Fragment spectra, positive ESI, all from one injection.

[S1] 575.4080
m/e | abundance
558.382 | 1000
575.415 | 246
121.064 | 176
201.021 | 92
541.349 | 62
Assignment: Tentative composition C30H59N2O6S+. Another ion of the same compound would help confirm this. Estimated probability 0.69. Retention 4.5 min.
Assigned peaks: m/z 575.415 C30H59N2O6S+ precursor | m/z 558.382 C30H56NO6S+ | m/z 201.021 C8H9O4S+ | m/z 121.064 C8H9O+

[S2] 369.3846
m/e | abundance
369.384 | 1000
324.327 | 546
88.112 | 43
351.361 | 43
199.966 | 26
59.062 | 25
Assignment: Losses from the precursor: C2H7N to 324.327. Fragments with one fitting formula: 88.112 C5H14N+. Tentative formulas, best first: C23H49N2O+, score 0.12. Retention 4.6 min.

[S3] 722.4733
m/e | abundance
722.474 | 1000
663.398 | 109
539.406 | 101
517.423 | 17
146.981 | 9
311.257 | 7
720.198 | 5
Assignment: Losses from the precursor: C3H9N to 663.398. Tentative formulas, best first: C38H70NNaO8P+, score 0.08. Retention 4.7 min.

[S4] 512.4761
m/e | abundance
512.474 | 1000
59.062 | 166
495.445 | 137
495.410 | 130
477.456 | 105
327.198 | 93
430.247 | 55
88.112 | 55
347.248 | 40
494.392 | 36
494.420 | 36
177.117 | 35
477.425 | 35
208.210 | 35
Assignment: Fragments with one fitting formula: 88.112 C5H14N+. Retention 4.7 min.

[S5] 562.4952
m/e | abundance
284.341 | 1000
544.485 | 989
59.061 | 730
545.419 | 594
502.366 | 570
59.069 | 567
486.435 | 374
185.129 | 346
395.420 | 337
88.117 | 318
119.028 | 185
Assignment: Losses from the precursor: H2O to 544.485. Fragments with one fitting formula: 59.061 C2H7N2+. Retention 4.9 min.

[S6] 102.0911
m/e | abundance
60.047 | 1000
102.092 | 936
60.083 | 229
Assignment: Tentative composition C5H12NO+. Retention 4.9 min.

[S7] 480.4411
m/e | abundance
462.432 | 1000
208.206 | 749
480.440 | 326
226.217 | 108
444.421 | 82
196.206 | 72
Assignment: A weak lead: Cer 30:2;O2, C30H57NO3, [M+H]+. Estimated probability 0.61. Retention 4.9 min.
Assigned peaks: m/z 480.440 C30H58NO3+ precursor | m/z 462.432 C30H56NO2+ | m/z 444.421 C30H54NO+ | m/z 226.217 C14H28NO+ | m/z 208.206 C14H26N+ | m/z 196.206 C13H26N+

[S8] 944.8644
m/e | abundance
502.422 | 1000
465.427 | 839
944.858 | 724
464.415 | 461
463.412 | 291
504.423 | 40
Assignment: Ion C60H114NO6+, likely [M+NH4]+ of C60H110O6; structure open. Estimated probability 0.74. Retention 5.0 min.
Assigned peaks: m/z 944.858 C60H114NO6+ precursor | m/z 465.427 C30H57O3+ | m/z 463.412 C30H55O3+

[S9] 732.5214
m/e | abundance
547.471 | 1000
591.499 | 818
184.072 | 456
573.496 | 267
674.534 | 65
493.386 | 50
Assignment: Losses from the precursor: C2H8NO4P to 591.499. Tentative formulas, best first: C39H75NO9P+, score 0.13. Retention 5.0 min.

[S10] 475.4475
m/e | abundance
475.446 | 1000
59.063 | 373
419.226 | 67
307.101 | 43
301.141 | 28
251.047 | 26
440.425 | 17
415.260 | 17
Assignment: Ion formula C27H59N2O4+; adduct and structure open. Another ion of the same compound would help confirm this. Retention 5.1 min.

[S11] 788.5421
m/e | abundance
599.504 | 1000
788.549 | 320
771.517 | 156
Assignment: Tentative composition C42H79NO10P+. Retention 5.1 min.
Assigned peaks: m/z 788.549 C42H79NO10P+ precursor | m/z 771.517 C42H76O10P+ | m/z 599.504 C39H67O4+

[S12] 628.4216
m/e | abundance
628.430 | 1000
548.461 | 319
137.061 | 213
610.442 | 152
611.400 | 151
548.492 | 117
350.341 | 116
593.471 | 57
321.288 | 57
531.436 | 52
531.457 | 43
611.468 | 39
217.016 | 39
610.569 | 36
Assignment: Losses from the precursor: SO3 to 548.461. Fragments with one fitting formula: 137.061 C8H9O2+. Retention 5.2 min.

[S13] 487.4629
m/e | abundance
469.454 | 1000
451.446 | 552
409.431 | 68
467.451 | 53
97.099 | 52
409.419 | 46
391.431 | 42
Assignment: Tentative composition C30H61O4+. What was isolated is the M+2 isotope of that ion. Retention 5.3 min.

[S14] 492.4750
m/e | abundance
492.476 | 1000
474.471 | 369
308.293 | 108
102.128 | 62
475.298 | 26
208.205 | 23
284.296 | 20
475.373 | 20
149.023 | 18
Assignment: Tentative composition C32H62NO2+. Possibly formed in the source. Retention 5.3 min.

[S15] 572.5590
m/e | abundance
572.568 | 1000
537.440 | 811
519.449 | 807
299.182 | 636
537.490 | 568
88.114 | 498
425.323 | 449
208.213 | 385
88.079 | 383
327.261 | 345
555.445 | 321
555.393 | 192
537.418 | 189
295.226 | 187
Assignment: No annotation. Retention 5.4 min.

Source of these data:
Organism or sample type: Aedes albopictus
Study design: Aedes albopictus were reared under short-day (diapause-inducing) or long-day (diapause-averting) photoperiod. Eggs were snap-frozen 11 days after oviposition. The study compares metabolomic and lipidomic profiles of diapausing and non-diapausing eggs.
Sample: time: 11 days post-oviposition; method: QTOF positive mode; material: eggs; treatment: long day photoperiod (16h light:8h dark), non-diapause
Dataset: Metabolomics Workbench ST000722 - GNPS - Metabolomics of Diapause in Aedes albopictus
